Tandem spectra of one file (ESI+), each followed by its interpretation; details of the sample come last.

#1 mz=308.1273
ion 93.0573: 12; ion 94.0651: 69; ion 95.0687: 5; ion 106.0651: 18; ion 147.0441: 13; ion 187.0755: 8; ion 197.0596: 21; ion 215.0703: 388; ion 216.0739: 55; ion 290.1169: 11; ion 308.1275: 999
Candidate ion formulas, none certain: C19H18NO3+ 0.90; C11H22N3O5S+ 0.10. Top candidate: [M+H]+ of C19H17NO3. If C19H18NO3+: main product ions: 215.0703 C13H11O3+, 197.0596 C13H9O2+, 106.0651 C7H8N+, 94.0651 C6H8N+. Retention time: 95 s.

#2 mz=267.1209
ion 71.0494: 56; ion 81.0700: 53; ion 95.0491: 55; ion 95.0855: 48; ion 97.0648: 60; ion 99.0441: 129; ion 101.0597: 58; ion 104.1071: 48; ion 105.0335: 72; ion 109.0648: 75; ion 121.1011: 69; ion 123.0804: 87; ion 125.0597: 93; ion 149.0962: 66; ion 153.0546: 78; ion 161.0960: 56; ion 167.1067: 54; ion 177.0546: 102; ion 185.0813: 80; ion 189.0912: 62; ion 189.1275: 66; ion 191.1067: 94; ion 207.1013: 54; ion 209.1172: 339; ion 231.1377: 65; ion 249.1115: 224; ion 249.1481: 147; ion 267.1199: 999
Ion formula probably C12H20NaO5+. A better scan would help confirm this. Retention time: 93 s.
Peak assignments: m/z 71.0494 C4H7O+ (C8H13NaO4 lost); m/z 81.0700 C6H9+ (C6H11NaO5 lost); m/z 95.0491 C6H7O+ (C6H13NaO4 lost); m/z 95.0855 C7H11+ (C5H9NaO5 lost); m/z 97.0648 C6H9O+ (C6H11NaO4 lost); m/z 99.0441 C5H7O2+ (C7H13NaO3 lost); m/z 101.0597 C5H9O2+ (C7H11NaO3 lost); m/z 105.0335 C7H5O+ (C5H15NaO4 lost); m/z 109.0648 C7H9O+ (C5H11NaO4 lost); m/z 125.0597 C7H9O2+ (C5H11NaO3 lost); m/z 149.0962 C10H13O+ (C2H7NaO4 lost); m/z 153.0546 C8H9O3+ (C4H11NaO2 lost); m/z 161.0960 C11H13O+ (CH7NaO4 lost); m/z 167.1067 C10H15O2+ (C2H5NaO3 lost); m/z 185.0813 C9H13O4+ (C3H7NaO lost); m/z 189.0912 C12H13O2+ (H7NaO3 lost); m/z 191.1067 C12H15O2+ (H5NaO3 lost); m/z 207.1013 C12H15O3+ (H5NaO2 lost); m/z 209.1172 C12H17O3+ (H3NaO2 lost); m/z 249.1115 C12H18NaO4+ (H2O lost); m/z 267.1199 C12H20NaO5+ precursor

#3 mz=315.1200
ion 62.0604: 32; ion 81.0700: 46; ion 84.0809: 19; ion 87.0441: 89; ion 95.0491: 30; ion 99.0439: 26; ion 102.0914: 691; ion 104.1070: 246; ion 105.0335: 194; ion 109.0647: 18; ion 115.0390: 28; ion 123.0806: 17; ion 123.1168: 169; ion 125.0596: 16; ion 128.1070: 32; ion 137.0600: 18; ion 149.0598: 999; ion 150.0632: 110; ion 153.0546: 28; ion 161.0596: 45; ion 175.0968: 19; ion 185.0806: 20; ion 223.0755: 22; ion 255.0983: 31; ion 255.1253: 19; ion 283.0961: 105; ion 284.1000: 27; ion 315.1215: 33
Likely Diethylene glycol dibenzoate, O=C(OCCOCCOC(=O)c1ccccc1)c1ccccc1 (C18H18O5, [M+H]+). Retention time: 93 s.
Ranked candidates for C18H18O5 [M+H]+: 0.85 Diethylene glycol dibenzoate, O=C(OCCOCCOC(=O)c1ccccc1)c1ccccc1; 0.15 not listed
Peak assignments: m/z 81.0700 C6H9+; m/z 87.0441 C4H7O2+; m/z 105.0335 C7H5O+ benzoyl; m/z 149.0598 C9H9O2+ (*CCOC(=O)c1ccccc1); m/z 161.0596 C10H9O2+ (C8H10O3 lost); m/z 283.0961 C17H15O4+ (CH4O lost); m/z 315.1215 C18H19O5+ precursor

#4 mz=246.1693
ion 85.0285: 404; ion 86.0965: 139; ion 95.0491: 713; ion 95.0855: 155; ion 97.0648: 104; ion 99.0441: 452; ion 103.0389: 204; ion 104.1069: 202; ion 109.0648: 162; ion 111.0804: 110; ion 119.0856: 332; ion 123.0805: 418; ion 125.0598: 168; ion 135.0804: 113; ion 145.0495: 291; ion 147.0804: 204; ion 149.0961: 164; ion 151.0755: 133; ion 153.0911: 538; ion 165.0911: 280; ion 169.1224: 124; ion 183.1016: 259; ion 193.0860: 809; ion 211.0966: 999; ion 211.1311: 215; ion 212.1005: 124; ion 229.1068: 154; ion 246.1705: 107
Ion formula C12H24NO4+; adduct and structure open. Retention time: 94 s.
Peak assignments: m/z 85.0285 C4H5O2+ (C8H19NO2 lost); m/z 95.0491 C6H7O+ (C6H17NO3 lost); m/z 95.0855 C7H11+ (C5H13NO4 lost); m/z 97.0648 C6H9O+ (C6H15NO3 lost); m/z 99.0441 C5H7O2+ (C7H17NO2 lost); m/z 103.0389 C4H7O3+ (C8H17NO lost); m/z 109.0648 C7H9O+ (C5H15NO3 lost); m/z 111.0804 C7H11O+ (C5H13NO3 lost); m/z 119.0856 C9H11+ (C3H13NO4 lost); m/z 125.0598 C7H9O2+ (C5H15NO2 lost); m/z 135.0804 C9H11O+ (C3H13NO3 lost); m/z 145.0495 C6H9O4+ (C6H15N lost); m/z 147.0804 C10H11O+ (C2H13NO3 lost); m/z 149.0961 C10H13O+ (C2H11NO3 lost); m/z 151.0755 C9H11O2+ (C3H13NO2 lost); m/z 153.0911 C9H13O2+ (C3H11NO2 lost); m/z 165.0911 C10H13O2+ (C2H11NO2 lost); m/z 169.1224 C10H17O2+ (C2H7NO2 lost); m/z 183.1016 C10H15O3+ (C2H9NO lost); m/z 246.1705 C12H24NO4+ precursor

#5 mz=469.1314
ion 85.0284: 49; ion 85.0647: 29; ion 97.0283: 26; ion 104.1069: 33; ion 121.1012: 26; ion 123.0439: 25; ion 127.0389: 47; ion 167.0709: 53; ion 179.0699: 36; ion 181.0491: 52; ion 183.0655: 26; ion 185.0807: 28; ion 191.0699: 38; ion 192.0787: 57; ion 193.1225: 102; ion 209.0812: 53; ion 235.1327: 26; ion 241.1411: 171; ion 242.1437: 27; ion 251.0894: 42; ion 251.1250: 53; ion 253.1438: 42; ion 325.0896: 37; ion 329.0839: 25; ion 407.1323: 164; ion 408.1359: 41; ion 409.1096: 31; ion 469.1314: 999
[M+Na]+ of C19H26O12; a weak lead is COc1cc(OC2OC(COC(=O)CC(C)(O)CC(=O)O)C(O)C(O)C2O)ccc1O or something close to it. Retention time: 94 s.
Ranked candidates for C19H26O12 [M+Na]+: 0.41 COc1cc(OC2OC(COC(=O)CC(C)(O)CC(=O)O)C(O)C(O)C2O)ccc1O; 0.59 not listed
Peak assignments: m/z 85.0284 C4H5O2+; m/z 85.0647 C5H9O+; m/z 97.0283 C5H5O2+; m/z 123.0439 C7H7O2+; m/z 127.0389 C6H7O3+; m/z 167.0709 C9H11O3+; m/z 179.0699 C10H11O3+; m/z 181.0491 C9H9O4+; m/z 183.0655 C9H11O4+; m/z 185.0807 C9H13O4+; m/z 191.0699 C11H11O3+; m/z 193.1225 C12H17O2+; m/z 209.0812 C11H13O4+; m/z 235.1327 C14H19O3+; m/z 241.1411 C11H22NaO4+; m/z 251.1250 C12H20NaO4+; m/z 253.1438 C14H21O4+; m/z 329.0839 C12H18NaO9+ (C7H8O3 lost); m/z 407.1323 C18H24NaO9+ (CH2O3 lost); m/z 409.1096 C17H22NaO10+ (C2H4O2 lost); m/z 469.1314 C19H26NaO12+ precursor

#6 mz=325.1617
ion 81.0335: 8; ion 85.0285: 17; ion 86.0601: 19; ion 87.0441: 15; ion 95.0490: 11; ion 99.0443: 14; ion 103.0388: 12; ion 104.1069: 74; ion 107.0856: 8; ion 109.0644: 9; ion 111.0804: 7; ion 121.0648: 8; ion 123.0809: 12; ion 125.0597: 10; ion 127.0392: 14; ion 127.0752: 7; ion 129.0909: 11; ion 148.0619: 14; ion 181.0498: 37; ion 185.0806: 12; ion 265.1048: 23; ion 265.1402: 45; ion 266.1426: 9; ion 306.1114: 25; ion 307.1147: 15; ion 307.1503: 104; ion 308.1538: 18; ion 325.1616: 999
Likely formula C15H26O6 ([M+Na]+, ion C15H26NaO6+). A better scan would help confirm this. Retention time: 92 s.
Peak assignments: m/z 81.0335 C5H5O+; m/z 85.0285 C4H5O2+; m/z 87.0441 C4H7O2+; m/z 95.0490 C6H7O+; m/z 99.0443 C5H7O2+; m/z 103.0388 C4H7O3+; m/z 107.0856 C8H11+; m/z 109.0644 C7H9O+; m/z 111.0804 C7H11O+; m/z 121.0648 C8H9O+; m/z 125.0597 C7H9O2+; m/z 127.0392 C6H7O3+ (C9H19NaO3 lost); m/z 127.0752 C7H11O2+ (C8H15NaO4 lost); m/z 129.0909 C7H13O2+ (C8H13NaO4 lost); m/z 185.0806 C9H13O4+ (C6H13NaO2 lost); m/z 265.1048 C12H18NaO5+ (C3H8O lost); m/z 265.1402 C13H22NaO4+ (C2H4O2 lost); m/z 307.1503 C15H24NaO5+ (H2O lost); m/z 325.1616 C15H26NaO6+ precursor

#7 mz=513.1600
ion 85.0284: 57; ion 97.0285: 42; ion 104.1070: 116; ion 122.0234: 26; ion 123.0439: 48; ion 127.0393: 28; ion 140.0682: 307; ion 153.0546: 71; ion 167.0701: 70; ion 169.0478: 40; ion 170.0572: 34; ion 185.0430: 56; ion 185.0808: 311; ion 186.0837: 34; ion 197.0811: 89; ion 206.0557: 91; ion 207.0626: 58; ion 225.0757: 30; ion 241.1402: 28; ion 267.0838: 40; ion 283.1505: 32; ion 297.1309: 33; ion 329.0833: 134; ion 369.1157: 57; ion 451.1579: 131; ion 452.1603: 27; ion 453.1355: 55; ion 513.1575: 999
Likely formula C21H30O13 ([M+Na]+, ion C21H30NaO13+). A better scan would help confirm this. Retention time: 95 s.
Peak assignments: m/z 85.0284 C4H5O2+; m/z 97.0285 C5H5O2+; m/z 123.0439 C7H7O2+; m/z 127.0393 C6H7O3+; m/z 153.0546 C8H9O3+; m/z 167.0701 C9H11O3+; m/z 169.0478 C6H10NaO4+; m/z 185.0808 C9H13O4+; m/z 197.0811 C10H13O4+; m/z 207.0626 C9H12NaO4+; m/z 225.0757 C11H13O5+; m/z 241.1402 C11H22NaO4+; m/z 267.0838 C11H16NaO6+; m/z 283.1505 C13H24NaO5+; m/z 329.0833 C12H18NaO9+ (C9H12O4 lost); m/z 451.1579 C20H28NaO10+ (CH2O3 lost); m/z 453.1355 C19H26NaO11+ (C2H4O2 lost); m/z 513.1575 C21H30NaO13+ precursor

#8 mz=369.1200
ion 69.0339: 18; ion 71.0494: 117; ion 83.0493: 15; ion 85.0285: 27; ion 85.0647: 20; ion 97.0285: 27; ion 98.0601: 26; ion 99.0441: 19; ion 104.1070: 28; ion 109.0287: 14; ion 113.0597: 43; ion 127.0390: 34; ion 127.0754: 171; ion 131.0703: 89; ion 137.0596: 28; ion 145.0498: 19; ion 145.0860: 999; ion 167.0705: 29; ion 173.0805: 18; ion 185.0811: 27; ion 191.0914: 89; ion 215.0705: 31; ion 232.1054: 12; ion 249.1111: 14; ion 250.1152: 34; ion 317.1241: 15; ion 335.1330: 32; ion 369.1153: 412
Candidate ion formulas, none certain: C18H17N4O5+ 0.08. Retention time: 93 s.

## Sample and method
Sample origin: Homo sapiens
Instrument: Q Exactive
Material: oral cavity swab
Time: day 8
Extract: ethanol-water (9:1)
Method: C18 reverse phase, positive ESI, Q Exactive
Keywords: SEED, untargeted metabolomics, fecal
